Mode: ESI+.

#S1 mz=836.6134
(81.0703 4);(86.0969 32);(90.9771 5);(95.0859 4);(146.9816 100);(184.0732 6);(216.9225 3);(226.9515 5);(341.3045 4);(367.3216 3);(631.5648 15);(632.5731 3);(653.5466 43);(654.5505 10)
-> C46H88NNaO8P+; most likely C46H88NO8P as [M+Na]+. No structure assigned. Class: Glycerophospholipids. (p = 0.88). Retention time: 72.2 min.
Assigned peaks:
81.0703 C6H9+
86.0969 C5H12N+
95.0859 C7H11+
146.9816 C2H5NaO4P+
631.5648 C39H76NaO4+

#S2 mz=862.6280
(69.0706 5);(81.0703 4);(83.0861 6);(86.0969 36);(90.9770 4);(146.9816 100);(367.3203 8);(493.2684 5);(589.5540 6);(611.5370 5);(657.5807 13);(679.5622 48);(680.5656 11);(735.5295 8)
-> Tentative composition C48H90NNaO8P+. (p = 0.64). Retention time: 72.2 min.
Assigned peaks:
69.0706 C5H9+
81.0703 C6H9+
83.0861 C6H11+
86.0969 C5H12N+
146.9816 C2H5NaO4P+
367.3203 C21H44NaO3+
493.2684 C25H43NaO6P+
589.5540 C37H74NaO3+
611.5370 C39H72NaO3+
657.5807 C41H78NaO4+
735.5295 C41H77NaO7P+

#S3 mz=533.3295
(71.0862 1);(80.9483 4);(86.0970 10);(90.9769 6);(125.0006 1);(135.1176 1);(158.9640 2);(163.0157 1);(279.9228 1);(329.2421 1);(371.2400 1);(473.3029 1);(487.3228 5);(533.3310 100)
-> Small ions: 135.1176 C10H15+, 86.0970 C5H12N+, 71.0862 C5H11+. Possible markers: 86.0970 (leucine or isoleucine immonium). Retention time: 72.2 min.

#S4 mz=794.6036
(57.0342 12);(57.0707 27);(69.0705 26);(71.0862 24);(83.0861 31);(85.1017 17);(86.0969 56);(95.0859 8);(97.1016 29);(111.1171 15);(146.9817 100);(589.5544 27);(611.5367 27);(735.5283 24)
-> Tentative composition C46H85NO7P+. The call may need more than this one scan. (p = 0.51). Retention time: 72.2 min.
Assigned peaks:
57.0342 C3H5O+
57.0707 C4H9+
69.0705 C5H9+
71.0862 C5H11+
83.0861 C6H11+
85.1017 C6H13+
86.0969 C5H12N+
95.0859 C7H11+
97.1016 C7H13+
111.1171 C8H15+

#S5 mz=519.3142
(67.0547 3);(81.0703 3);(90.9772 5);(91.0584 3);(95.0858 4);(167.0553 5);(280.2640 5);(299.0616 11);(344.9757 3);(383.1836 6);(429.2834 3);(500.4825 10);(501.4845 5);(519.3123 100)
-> Small ions: 95.0858 C7H11+, 81.0703 C6H9+, 67.0547 C5H7+. Retention time: 72.2 min.

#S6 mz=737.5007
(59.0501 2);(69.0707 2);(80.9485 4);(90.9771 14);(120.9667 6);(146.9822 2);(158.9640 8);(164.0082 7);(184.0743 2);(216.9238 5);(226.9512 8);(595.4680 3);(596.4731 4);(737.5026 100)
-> Small ions: 69.0707 C5H9+. Retention time: 72.2 min.

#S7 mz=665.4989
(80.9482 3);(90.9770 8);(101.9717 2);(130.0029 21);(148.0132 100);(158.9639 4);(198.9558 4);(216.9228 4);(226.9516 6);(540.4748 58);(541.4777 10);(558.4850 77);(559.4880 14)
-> C36H71N2NaO5P+; most likely C36H71N2O5P as [M+Na]+. No structure assigned. Another ion of the same compound would help confirm this. (p = 0.71). Retention time: 72.2 min.
Assigned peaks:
148.0132 C2H8NNaO3P+
540.4748 C34H63NNaO2+

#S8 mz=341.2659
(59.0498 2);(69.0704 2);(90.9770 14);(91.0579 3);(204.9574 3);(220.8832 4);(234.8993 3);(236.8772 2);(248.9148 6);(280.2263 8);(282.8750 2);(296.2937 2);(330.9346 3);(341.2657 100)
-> Small ions: 69.0704 C5H9+, 59.0498 C3H7O+. Retention time: 72.3 min.

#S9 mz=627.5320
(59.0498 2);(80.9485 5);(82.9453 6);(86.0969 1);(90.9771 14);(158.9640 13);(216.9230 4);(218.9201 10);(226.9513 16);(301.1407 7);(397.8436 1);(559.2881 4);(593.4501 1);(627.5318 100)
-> Reads as inorganic or metal-containing ion. (p = 0.80). Retention time: 72.3 min.

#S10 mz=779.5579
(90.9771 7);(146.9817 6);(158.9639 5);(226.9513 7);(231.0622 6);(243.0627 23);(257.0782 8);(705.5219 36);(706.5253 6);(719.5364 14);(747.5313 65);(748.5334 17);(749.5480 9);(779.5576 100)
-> Mass differences fit CH2O to 749.5480. Retention time: 72.3 min.

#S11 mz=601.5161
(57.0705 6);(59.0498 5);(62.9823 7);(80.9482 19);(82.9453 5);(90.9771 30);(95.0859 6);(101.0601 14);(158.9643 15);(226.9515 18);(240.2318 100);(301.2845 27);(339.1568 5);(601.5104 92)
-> Small ions: 101.0601 C5H9O2+, 95.0859 C7H11+, 57.0705 C4H9+. Retention time: 72.3 min.

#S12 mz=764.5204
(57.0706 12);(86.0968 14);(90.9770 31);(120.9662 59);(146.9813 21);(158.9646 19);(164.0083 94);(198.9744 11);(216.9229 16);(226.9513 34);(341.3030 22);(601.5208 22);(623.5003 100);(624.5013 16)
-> Tentative composition C41H76NNaO8P+. Retention time: 72.3 min.

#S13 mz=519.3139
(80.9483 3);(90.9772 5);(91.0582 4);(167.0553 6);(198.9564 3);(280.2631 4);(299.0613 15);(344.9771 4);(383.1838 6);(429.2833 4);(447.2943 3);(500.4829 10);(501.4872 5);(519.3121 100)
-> Unassigned. Retention time: 72.3 min.

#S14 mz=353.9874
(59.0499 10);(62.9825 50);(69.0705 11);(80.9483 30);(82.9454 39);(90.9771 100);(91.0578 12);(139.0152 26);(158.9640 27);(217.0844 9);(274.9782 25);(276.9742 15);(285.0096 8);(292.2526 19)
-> Reads as inorganic or metal-containing ion. (p = 0.80). Retention time: 72.3 min.

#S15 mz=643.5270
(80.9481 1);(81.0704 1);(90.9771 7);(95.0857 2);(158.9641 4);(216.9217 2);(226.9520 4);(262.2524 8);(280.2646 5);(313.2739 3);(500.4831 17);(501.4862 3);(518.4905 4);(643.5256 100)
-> Small ions: 95.0857 C7H11+, 81.0704 C6H9+. Retention time: 72.3 min.

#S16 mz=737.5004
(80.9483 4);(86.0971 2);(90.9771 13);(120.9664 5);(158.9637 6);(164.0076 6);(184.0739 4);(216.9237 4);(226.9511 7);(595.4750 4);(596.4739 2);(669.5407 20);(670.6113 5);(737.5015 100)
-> Small ions: 86.0971 C5H12N+. Retention time: 72.3 min.

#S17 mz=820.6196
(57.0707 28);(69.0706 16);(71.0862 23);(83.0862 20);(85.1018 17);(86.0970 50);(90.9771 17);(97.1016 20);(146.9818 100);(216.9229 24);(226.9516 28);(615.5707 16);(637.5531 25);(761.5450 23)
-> A weak lead: PC O-38:3, C46H88NO7P, [M+Na]+. (p = 0.55). Retention time: 72.4 min.
Assigned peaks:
57.0707 C4H9+
69.0706 C5H9+
71.0862 C5H11+
83.0862 C6H11+
85.1018 C6H13+
86.0970 C5H12N+
97.1016 C7H13+
146.9818 C2H5NaO4P+
761.5450 C43H79NaO7P+

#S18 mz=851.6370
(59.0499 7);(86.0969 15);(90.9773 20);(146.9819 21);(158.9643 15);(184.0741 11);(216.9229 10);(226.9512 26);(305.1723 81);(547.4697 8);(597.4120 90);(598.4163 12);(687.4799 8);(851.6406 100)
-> Small ions: 86.0969 C5H12N+, 59.0499 C3H7O+. Retention time: 72.4 min.

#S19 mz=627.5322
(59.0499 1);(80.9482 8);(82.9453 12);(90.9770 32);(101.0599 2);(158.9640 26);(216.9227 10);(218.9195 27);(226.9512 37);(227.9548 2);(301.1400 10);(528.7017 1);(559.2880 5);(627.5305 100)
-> Reads as inorganic or metal-containing ion. (p = 0.80). Retention time: 72.4 min.

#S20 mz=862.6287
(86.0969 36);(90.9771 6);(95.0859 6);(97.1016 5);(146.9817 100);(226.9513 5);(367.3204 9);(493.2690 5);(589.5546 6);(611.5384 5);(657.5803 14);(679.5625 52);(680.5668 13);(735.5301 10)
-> Tentative composition C48H90NNaO8P+. (p = 0.64). Retention time: 72.4 min.
Assigned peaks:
86.0969 C5H12N+
95.0859 C7H11+
97.1016 C7H13+
146.9817 C2H5NaO4P+
493.2690 C25H43NaO6P+
589.5546 C37H74NaO3+
611.5384 C39H72NaO3+
657.5803 C41H78NaO4+
735.5301 C41H77NaO7P+

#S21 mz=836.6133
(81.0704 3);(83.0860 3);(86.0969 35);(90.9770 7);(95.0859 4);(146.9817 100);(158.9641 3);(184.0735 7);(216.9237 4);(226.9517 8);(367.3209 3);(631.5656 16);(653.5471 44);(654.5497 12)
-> C46H88NNaO8P+; most likely C46H88NO8P as [M+Na]+. No structure assigned. Class: Glycerophospholipids. (p = 0.88). Retention time: 72.4 min.
Assigned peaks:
86.0969 C5H12N+
146.9817 C2H5NaO4P+

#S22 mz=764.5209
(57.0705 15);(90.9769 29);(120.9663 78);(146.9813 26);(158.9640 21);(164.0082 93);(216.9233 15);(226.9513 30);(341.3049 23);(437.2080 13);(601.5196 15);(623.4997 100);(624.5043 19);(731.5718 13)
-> Tentative composition C41H76NNaO8P+. Retention time: 72.4 min.

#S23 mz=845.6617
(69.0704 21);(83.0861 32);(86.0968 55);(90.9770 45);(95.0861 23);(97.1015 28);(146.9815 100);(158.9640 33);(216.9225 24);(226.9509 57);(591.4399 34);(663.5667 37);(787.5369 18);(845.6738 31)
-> Small ions: 97.1015 C7H13+, 95.0861 C7H11+, 86.0968 C5H12N+, 83.0861 C6H11+, 69.0704 C5H9+. Retention time: 72.4 min.

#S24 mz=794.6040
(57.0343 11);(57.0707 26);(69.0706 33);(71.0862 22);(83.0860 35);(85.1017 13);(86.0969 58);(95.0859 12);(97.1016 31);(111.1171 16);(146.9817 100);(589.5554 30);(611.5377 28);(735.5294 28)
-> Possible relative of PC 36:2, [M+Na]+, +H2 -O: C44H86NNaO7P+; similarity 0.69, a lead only. Small ions: 111.1171 C8H15+, 97.1016 C7H13+, 95.0859 C7H11+, 86.0969 C5H12N+, 85.1017 C6H13+, 83.0860 C6H11+, 71.0862 C5H11+, 69.0706 C5H9+. Retention time: 72.4 min.

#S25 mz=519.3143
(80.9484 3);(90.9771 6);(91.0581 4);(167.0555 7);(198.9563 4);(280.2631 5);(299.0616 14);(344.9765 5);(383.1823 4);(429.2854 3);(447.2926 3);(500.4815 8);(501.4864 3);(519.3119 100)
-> Not annotated. Retention time: 72.4 min.

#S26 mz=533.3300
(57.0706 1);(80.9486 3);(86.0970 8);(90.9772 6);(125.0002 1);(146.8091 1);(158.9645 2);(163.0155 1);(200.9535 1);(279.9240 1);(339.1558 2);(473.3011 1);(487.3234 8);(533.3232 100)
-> Small ions: 86.0970 C5H12N+, 57.0706 C4H9+. Possible markers: 86.0970 (leucine or isoleucine immonium). Retention time: 72.4 min.

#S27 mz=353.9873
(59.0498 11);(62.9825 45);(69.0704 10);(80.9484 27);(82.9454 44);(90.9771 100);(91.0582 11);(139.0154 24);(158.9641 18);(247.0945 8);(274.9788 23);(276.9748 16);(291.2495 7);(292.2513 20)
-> Reads as inorganic or metal-containing ion. (p = 0.80). Retention time: 72.4 min.

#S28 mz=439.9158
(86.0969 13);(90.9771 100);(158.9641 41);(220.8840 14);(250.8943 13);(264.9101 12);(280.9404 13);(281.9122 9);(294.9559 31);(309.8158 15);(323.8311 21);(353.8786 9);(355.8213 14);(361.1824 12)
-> Reads as inorganic or metal-containing ion. (p = 0.80). Retention time: 72.4 min.

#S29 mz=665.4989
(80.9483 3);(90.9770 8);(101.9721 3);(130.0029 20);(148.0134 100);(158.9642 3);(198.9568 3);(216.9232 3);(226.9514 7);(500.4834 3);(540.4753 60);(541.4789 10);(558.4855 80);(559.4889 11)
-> C36H71N2NaO5P+; most likely C36H71N2O5P as [M+Na]+. No structure assigned. Another ion of the same compound would help confirm this. (p = 0.72). Retention time: 72.4 min.
Assigned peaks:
148.0134 C2H8NNaO3P+
540.4753 C34H63NNaO2+

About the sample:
Sample origin: Bathymodiolus azoricus
Instrument: Q Exactive
Study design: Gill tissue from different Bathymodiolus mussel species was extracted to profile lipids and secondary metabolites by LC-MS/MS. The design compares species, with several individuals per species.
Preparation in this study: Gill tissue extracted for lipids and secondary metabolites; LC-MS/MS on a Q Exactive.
Material: gill tissue
Study: Bathymodiolus comp
